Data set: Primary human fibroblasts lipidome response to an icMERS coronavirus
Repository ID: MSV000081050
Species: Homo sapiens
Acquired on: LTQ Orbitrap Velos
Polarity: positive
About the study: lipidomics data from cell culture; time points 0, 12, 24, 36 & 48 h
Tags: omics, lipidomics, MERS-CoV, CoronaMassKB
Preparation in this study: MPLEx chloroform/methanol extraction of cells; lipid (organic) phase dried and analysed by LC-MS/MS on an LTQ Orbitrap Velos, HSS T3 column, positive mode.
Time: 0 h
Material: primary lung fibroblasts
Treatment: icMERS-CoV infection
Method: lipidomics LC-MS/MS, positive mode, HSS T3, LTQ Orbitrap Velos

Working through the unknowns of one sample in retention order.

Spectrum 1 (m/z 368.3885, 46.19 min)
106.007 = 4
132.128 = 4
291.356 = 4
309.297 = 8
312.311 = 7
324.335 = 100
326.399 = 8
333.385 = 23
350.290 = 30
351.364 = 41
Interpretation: Best ion formula, uncertain: C24H50NO+. Much of the strong signal is not assigned to this ion.

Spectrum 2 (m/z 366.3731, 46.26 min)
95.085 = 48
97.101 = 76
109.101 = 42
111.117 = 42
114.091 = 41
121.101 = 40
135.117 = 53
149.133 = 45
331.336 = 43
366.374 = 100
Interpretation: Mass differences fit H2O + NH3 to 331.336. A weak lead: FA 24:1 amide, C24H47NO, [M+H]+. Confidence 0.53.

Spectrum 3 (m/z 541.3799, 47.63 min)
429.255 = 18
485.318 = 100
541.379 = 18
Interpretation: Mass differences fit C4H8 to 485.318. Best ion formula, uncertain: C34H54O3P+. Confidence 0.52.

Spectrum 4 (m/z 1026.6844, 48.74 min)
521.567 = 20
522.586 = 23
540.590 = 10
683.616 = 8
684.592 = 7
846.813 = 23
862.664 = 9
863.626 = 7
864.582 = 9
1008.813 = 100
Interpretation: Best ion formula, uncertain: C52H98NO18+. The selected precursor is its M+2 isotope peak.

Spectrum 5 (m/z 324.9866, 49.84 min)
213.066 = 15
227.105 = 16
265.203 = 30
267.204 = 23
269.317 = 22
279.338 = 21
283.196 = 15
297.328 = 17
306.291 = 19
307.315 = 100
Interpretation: Formula: undetermined. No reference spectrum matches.

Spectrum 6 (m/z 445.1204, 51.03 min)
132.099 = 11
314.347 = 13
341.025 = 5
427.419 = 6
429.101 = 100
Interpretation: Likely siloxane background ion. A better scan would help confirm this. Confidence 0.93.

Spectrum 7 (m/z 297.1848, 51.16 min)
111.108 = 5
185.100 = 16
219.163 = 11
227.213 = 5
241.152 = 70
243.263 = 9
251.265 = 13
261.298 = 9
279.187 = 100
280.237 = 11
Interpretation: Best ion formula, uncertain: C20H25O2+. A better scan would help confirm this. Much of the strong signal is not assigned to this ion.

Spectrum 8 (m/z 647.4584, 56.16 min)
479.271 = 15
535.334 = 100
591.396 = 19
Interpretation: Mass differences fit C4H8 to 591.396. [M+H]+ of C42H63O3P; probably Irgafos 168, CC(C)(C)c1ccc(OP(Oc2ccc(C(C)(C)C)cc2C(C)(C)C)Oc2ccc(C(C)(C)C)cc2C(C)(C)C)c(C(C)(C)C)c1 or a near isomer. Class: Benzene and substituted derivatives. Confidence 0.72.
Structure candidates for C42H63O3P [M+H]+, most likely first: Irgafos 168, CC(C)(C)c1ccc(OP(Oc2ccc(C(C)(C)C)cc2C(C)(C)C)Oc2ccc(C(C)(C)C)cc2C(C)(C)C)c(C(C)(C)C)c1 (0.41); something else (0.59)

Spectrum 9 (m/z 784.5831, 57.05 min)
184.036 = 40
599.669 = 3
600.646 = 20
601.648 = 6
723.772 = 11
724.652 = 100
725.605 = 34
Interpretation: Best ion formula, uncertain: C44H83NO8P+. A better scan would help confirm this. Much of the strong signal is not assigned to this ion.

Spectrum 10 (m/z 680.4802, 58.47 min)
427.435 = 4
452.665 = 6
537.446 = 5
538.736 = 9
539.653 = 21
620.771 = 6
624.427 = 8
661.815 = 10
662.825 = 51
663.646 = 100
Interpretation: Best ion formula, uncertain: C42H67NO4P+. Another ion of the same compound would help confirm this. Much of the strong signal is not assigned to this ion.

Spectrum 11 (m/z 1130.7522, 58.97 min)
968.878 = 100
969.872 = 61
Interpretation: Best ion formula, uncertain: C58H109NNaO18+. Another ion of the same compound would help confirm this.

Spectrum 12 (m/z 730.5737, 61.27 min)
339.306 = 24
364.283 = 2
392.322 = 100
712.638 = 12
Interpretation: Ion formula C41H81NO7P+; adduct and structure open. Class: Glycerophospholipids. A better scan would help confirm this. Confidence 0.96.

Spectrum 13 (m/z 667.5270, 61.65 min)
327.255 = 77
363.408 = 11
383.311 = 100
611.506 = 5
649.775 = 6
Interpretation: Ion formula C41H72NaO5+; adduct and structure open. A better scan would help confirm this.

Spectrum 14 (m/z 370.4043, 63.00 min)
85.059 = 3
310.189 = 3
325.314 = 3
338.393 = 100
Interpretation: Ion formula C24H52NO+; adduct and structure open. A better scan would help confirm this.

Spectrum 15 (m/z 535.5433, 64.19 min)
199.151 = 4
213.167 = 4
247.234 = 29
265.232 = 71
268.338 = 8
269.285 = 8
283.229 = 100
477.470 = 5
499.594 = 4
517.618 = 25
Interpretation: Best ion formula, uncertain: C36H71O2+. A better scan would help confirm this. Much of the strong signal is not assigned to this ion.

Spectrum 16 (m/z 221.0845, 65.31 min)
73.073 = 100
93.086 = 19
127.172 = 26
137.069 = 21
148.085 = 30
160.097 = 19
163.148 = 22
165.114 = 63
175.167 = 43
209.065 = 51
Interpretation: Formula: undetermined. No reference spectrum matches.

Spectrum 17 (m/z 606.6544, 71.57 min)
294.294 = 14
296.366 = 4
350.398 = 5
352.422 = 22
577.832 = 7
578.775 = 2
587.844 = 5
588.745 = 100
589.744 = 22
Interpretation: Likely inorganic or metal-containing ion. A better scan would help confirm this. Confidence 0.78.

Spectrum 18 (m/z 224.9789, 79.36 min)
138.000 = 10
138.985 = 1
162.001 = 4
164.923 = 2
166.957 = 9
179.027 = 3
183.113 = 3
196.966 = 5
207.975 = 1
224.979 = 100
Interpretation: Formula: undetermined. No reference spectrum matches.

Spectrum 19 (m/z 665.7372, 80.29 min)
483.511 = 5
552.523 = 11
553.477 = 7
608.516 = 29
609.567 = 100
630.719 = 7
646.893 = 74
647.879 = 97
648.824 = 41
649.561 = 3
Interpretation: Likely inorganic or metal-containing ion. Confidence 0.65.

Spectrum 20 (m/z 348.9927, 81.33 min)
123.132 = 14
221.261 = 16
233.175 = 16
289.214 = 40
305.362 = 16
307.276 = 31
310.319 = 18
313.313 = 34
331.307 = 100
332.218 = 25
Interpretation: Formula: undetermined. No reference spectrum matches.

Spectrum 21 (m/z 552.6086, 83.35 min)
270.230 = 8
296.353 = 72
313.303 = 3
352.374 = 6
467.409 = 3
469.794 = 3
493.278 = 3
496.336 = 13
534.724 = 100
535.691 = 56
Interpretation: Likely inorganic or metal-containing ion. Confidence 0.80.

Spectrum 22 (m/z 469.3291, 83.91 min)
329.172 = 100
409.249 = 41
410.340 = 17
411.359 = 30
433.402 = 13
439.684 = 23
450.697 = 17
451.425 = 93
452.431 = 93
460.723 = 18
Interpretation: Best ion formula, uncertain: C28H46NaO4+.

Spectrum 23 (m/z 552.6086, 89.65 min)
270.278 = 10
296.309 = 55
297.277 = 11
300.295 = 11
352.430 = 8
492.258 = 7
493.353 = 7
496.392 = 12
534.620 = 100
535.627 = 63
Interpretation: Likely inorganic or metal-containing ion. Confidence 0.80.
